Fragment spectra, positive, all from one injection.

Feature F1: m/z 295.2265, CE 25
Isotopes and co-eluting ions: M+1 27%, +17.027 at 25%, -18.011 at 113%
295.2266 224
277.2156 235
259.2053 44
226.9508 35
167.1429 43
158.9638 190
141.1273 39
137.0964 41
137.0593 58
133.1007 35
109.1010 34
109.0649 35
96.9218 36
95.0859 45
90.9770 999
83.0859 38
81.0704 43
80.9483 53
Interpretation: C18H31O3+; most likely C18H30O3 as [M+H]+. No structure assigned. Some main peaks are unassigned, so the spectrum may be mixed. tR 20.1 min.

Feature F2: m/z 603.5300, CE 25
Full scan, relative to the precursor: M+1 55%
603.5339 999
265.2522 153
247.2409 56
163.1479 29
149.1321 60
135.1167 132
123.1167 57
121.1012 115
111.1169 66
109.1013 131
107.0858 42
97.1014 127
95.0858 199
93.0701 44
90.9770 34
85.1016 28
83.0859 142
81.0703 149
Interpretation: By mass alone: 163.1479 C12H19+, 149.1321 C11H17+, 135.1167 C10H15+, 123.1167 C9H15+, 121.1012 C9H13+, 111.1169 C8H15+, 109.1013 C8H13+, 107.0858 C8H11+, 97.1014 C7H13+, 95.0858 C7H11+, 93.0701 C7H9+, 85.1016 C6H13+, 83.0859 C6H11+, 81.0703 C6H9+. tR 20.2 min.

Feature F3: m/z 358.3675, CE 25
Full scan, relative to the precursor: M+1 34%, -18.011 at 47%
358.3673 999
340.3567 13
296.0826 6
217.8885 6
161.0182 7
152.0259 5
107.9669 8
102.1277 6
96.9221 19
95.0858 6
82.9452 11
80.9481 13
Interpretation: Best ion formula, uncertain: C22H48NO2+. A better scan would help confirm this. tR 20.2 min.

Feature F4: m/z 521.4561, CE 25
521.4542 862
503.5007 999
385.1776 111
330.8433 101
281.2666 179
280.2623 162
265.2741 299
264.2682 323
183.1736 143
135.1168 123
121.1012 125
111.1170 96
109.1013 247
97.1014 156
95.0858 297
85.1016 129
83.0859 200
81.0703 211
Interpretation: By mass alone: 135.1168 C10H15+, 121.1012 C9H13+, 111.1170 C8H15+, 109.1013 C8H13+, 97.1014 C7H13+, 95.0858 C7H11+, 85.1016 C6H13+, 83.0859 C6H11+, 81.0703 C6H9+. The spectrum may be mixed. tR 20.2 min.

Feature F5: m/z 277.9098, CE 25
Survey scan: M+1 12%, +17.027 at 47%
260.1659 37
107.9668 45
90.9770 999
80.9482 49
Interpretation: Reads as inorganic or metal-containing ion. (p = 0.80). tR 20.2 min.

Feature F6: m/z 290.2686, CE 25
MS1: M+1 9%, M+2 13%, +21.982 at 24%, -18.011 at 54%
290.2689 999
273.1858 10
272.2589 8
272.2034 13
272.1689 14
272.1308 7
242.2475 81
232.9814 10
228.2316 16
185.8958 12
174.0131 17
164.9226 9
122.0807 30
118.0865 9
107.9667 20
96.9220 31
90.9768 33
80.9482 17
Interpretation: Best ion formula, uncertain: C16H36NO3+. tR 20.2 min.

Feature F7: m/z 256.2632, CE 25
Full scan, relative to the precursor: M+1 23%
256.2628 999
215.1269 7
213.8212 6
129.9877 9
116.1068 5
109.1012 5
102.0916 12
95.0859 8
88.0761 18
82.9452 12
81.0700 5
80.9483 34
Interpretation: Best ion formula, uncertain: C16H34NO+. tR 20.2 min.

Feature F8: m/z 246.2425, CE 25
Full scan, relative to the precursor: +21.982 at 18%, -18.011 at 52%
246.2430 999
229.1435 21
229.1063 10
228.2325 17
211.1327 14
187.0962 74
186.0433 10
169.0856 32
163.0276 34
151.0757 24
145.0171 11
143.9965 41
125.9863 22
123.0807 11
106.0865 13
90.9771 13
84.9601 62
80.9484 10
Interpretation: Best ion formula, uncertain: C14H32NO2+. This spectrum alone may not be enough to confirm it. tR 20.2 min.

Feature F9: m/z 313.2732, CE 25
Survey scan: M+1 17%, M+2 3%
313.2729 999 precursor
271.2259 165
257.2472 53 C16H33O2+ (C3H4O lost)
253.2148 28
239.2364 34 C16H31O+ (C3H6O2 lost)
235.2053 31 C16H27O+ (C3H10O2 lost)
225.2205 23
217.1946 30 C16H25+ (C3H12O3 lost)
137.1323 24 C10H17+ (C9H20O3 lost)
123.1167 49 C9H15+ (C10H22O3 lost)
111.1170 30 C8H15+
109.1013 77 C8H13+
97.1013 54 C7H13+
95.0858 121 C7H11+
85.1016 92 C6H13+
83.0860 75 C6H11+
81.0704 69 C6H9+
80.9484 18
Interpretation: Ion formula C19H37O3+; adduct and structure open. (p = 1.00). tR 20.1 min.

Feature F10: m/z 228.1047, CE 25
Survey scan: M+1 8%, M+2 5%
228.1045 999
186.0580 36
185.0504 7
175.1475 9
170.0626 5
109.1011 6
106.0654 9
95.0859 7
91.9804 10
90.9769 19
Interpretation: Precursor loses C3H6 to 186.0580. By mass alone: 109.1011 C8H13+, 106.0654 C7H8N+, 95.0859 C7H11+. tR 20.2 min.

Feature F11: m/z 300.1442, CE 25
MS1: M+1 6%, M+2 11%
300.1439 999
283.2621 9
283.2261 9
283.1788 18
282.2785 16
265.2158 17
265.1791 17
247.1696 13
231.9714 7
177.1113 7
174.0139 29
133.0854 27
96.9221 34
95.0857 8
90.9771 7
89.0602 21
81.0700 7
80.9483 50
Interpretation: By mass alone: 95.0857 C7H11+, 89.0602 C4H9O2+, 81.0700 C6H9+. Possible markers: 89.0602 (polyethylene glycol unit). tR 20.2 min.

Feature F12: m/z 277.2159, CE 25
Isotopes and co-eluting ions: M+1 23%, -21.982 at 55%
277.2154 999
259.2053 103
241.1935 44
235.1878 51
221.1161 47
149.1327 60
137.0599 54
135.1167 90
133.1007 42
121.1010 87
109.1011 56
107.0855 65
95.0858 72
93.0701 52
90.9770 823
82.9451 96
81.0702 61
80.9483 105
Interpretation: Ion formula C18H29O2+; adduct and structure open. Possibly formed in the source. tR 20.1 min.

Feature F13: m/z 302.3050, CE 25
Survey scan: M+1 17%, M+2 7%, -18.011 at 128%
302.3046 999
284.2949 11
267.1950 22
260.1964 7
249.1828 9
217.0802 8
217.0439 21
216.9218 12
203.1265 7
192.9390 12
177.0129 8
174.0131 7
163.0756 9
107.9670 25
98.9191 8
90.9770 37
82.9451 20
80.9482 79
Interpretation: Best ion formula, uncertain: C18H40NO2+. This spectrum alone may not be enough to confirm it. tR 20.1 min.

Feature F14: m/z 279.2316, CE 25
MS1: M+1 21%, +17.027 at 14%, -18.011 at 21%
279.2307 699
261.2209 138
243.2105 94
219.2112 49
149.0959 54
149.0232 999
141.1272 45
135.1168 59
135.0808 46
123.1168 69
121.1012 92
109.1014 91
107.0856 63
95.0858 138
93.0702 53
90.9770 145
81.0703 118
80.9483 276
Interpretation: Ion formula C18H31O2+; adduct and structure open. tR 20.1 min.

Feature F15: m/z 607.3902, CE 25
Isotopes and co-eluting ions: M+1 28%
607.3901 130 precursor
551.3277 417 C34H48O4P+ (C4H8 lost)
495.2651 999 C30H40O4P+ (C8H16 lost)
439.2028 298 C26H32O4P+ (C12H24 lost)
383.1386 58
Interpretation: C38H56O4P+; most likely C38H55O4P as [M+H]+. No structure assigned. (p = 0.87). tR 20.2 min.
Possible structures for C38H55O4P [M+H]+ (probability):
16% CC(C)(C)c1ccc(OP(=O)(Oc2ccc(C(C)(C)C)cc2C(C)(C)C)Oc2ccc(C(C)(C)C)cc2C(C)(C)C)cc1 (in silico)
4% (2-tert-butylphenyl) bis(2,4-ditert-butylphenyl) phosphate, CC(C)(C)c1ccc(OP(=O)(Oc2ccccc2C(C)(C)C)Oc2ccc(C(C)(C)C)cc2C(C)(C)C)c(C(C)(C)C)c1
80% not listed

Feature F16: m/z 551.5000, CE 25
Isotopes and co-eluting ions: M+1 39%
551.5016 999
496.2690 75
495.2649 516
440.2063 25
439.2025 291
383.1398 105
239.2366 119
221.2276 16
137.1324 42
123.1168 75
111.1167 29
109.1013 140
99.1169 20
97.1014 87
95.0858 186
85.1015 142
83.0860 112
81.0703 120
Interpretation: Ion formula C35H67O4+; adduct and structure open. tR 20.2 min.

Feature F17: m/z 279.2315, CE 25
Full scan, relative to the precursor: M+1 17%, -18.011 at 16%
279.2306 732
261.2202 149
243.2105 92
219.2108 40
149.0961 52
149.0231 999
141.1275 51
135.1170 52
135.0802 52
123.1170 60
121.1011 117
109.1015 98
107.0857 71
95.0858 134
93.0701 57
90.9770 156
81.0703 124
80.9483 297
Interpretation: Ion formula C18H31O2+; adduct and structure open. tR 20.2 min.

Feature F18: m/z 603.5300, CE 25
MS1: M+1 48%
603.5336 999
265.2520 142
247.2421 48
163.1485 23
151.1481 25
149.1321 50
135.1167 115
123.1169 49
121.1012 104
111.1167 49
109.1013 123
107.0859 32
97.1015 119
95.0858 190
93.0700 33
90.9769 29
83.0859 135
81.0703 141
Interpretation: By mass alone: 163.1485 C12H19+, 151.1481 C11H19+, 149.1321 C11H17+, 135.1167 C10H15+, 123.1169 C9H15+, 121.1012 C9H13+, 111.1167 C8H15+, 109.1013 C8H13+, 107.0859 C8H11+, 97.1015 C7H13+, 95.0858 C7H11+, 93.0700 C7H9+, 83.0859 C6H11+, 81.0703 C6H9+. tR 20.1 min.

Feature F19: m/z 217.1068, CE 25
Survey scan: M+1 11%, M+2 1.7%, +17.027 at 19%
217.1060 999 precursor
199.0959 87 C10H15O4+ (H2O lost)
173.0806 579 C8H13O4+ (C2H4O lost)
155.0700 670 C8H11O3+ (C2H6O2 lost)
133.1011 30
129.0546 88 C6H9O3+ (C4H8O2 lost)
111.0442 251 C6H7O2+ (C4H10O3 lost)
101.0600 37 C5H9O2+ (C5H8O3 lost)
90.9770 341
89.0601 68 C4H9O2+ (C6H8O3 lost)
80.9483 909
Interpretation: C10H17O5+; most likely C10H16O5 as [M+H]+. No structure assigned. (p = 0.78). tR 20.2 min.
Possible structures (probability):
29% Lactone G (AA-DEG), O=C1CCCCC(=O)OCCOCCO1 as [M+H]+
5% bis(2-hydroxyethyl) hexanedioate, O=C(CCCCC(=O)OCCO)OCCO as [M+H-H2O]+
66% not listed

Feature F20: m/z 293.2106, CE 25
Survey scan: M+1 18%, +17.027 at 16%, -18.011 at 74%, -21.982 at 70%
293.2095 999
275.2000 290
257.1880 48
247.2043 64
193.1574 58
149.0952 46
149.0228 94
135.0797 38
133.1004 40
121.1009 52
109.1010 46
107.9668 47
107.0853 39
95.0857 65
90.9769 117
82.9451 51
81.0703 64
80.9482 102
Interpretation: Precursor loses H2O to 275.2000. By mass alone: 121.1009 C9H13+, 109.1010 C8H13+, 107.0853 C8H11+, 95.0857 C7H11+, 81.0703 C6H9+. tR 20.1 min.

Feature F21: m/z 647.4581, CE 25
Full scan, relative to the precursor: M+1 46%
647.4573 999 precursor
599.9898 6
591.3934 26
441.2914 103
403.2380 5
385.2305 11
347.1759 40
291.1135 13
216.9213 8
189.1640 8 C14H21+
147.1164 15 C11H15+
90.9767 13
80.9479 11
Interpretation: [M+H]+ of C42H63O3P; best candidate, uncertain: Irgafos 168, CC(C)(C)c1ccc(OP(Oc2ccc(C(C)(C)C)cc2C(C)(C)C)Oc2ccc(C(C)(C)C)cc2C(C)(C)C)c(C(C)(C)C)c1. Class: Benzene and substituted derivatives. (p = 0.59). tR 20.2 min.
Possible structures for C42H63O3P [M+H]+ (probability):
59% Irgafos 168, CC(C)(C)c1ccc(OP(Oc2ccc(C(C)(C)C)cc2C(C)(C)C)Oc2ccc(C(C)(C)C)cc2C(C)(C)C)c(C(C)(C)C)c1
4% tris(3,5-ditert-butylphenyl) phosphite, CC(C)(C)c1cc(OP(Oc2cc(C(C)(C)C)cc(C(C)(C)C)c2)Oc2cc(C(C)(C)C)cc(C(C)(C)C)c2)cc(C(C)(C)C)c1
37% not listed

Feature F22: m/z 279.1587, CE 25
261.2207 141
243.2100 112
219.2102 47
167.0336 41 C8H7O4+ (C8H16 lost)
149.0959 49 C10H13O+ (C6H10O3 lost)
149.0231 999 C8H5O3+ (C8H18O lost)
141.1272 43 C9H17O+ (C7H6O3 lost)
135.1168 68 C10H15+ (C6H8O4 lost)
135.0803 55 C9H11O+ (C7H12O3 lost)
123.1169 52 C9H15+ (C7H8O4 lost)
121.1010 105 C9H13+ (C7H10O4 lost)
109.1013 85 C8H13+ (C8H10O4 lost)
107.0856 63 C8H11+ (C8H12O4 lost)
95.0859 146 C7H11+ (C9H12O4 lost)
93.0702 51 C7H9+ (C9H14O4 lost)
90.9770 155
81.0703 115 C6H9+ (C10H14O4 lost)
80.9483 323
Interpretation: C16H23O4+; most likely C16H22O4 as [M+H]+. No structure assigned. (p = 1.00) The spectrum may be mixed. tR 20.2 min.
Possible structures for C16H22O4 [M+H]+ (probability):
20% Dibutyl phthalate, CCCCOC(=O)c1ccccc1C(=O)OCCCC
4% Dibutyl terephthalate, CCCCOC(=O)c1ccc(C(=O)OCCCC)cc1
4% Diisobutyl phthalate, CC(C)COC(=O)c1ccccc1C(=O)OCC(C)C
72% not listed

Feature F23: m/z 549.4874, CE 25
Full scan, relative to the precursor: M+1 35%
549.4857 999 precursor
344.8964 70
313.2732 35 C19H37O3+
265.2515 34
237.2207 37 C16H29O+
211.2056 49 C14H27O+
149.1320 30 C11H17+
137.1323 44 C10H17+
135.1168 78 C10H15+
123.1169 77 C9H15+
121.1011 76 C9H13+
111.1172 62 C8H15+
109.1015 114 C8H13+
97.1013 101 C7H13+
95.0858 211 C7H11+
85.1015 79 C6H13+
83.0859 130 C6H11+
81.0703 160 C6H9+
Interpretation: C35H65O4+; most likely C35H66O5 as [M+H-H2O]+. No structure assigned. (p = 0.90). tR 20.2 min.

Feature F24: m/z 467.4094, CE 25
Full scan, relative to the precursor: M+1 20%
467.4126 999 precursor
336.8026 36
239.2378 44 C16H31O+
211.2067 60 C14H27O+
183.1740 79 C12H23O+
173.1183 28 C9H17O3+
155.1426 116 C10H19O+
137.1327 47 C10H17+
123.1170 95 C9H15+
111.1170 38 C8H15+
109.1013 236 C8H13+
97.1017 70 C7H13+
95.0858 308 C7H11+
90.9771 33
85.1016 187 C6H13+
83.0859 101 C6H11+
81.0703 177 C6H9+
80.9486 49
Interpretation: Best ion formula, uncertain: C29H55O4+. (p = 0.56). tR 20.1 min.

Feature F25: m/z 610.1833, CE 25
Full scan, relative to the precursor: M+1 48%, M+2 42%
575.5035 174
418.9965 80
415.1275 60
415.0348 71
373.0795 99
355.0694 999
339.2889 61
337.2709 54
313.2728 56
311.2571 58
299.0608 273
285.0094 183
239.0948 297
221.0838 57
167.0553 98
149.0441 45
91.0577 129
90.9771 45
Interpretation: Reads as siloxane background ion. (p = 0.95). tR 20.2 min.

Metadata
Organism: Homo sapiens
MS platform: ABI Sciex 6600 TripleTOF
Strain: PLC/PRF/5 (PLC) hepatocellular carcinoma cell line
Material: Cultured cells
Genotype: circLARP2 knockout
Sample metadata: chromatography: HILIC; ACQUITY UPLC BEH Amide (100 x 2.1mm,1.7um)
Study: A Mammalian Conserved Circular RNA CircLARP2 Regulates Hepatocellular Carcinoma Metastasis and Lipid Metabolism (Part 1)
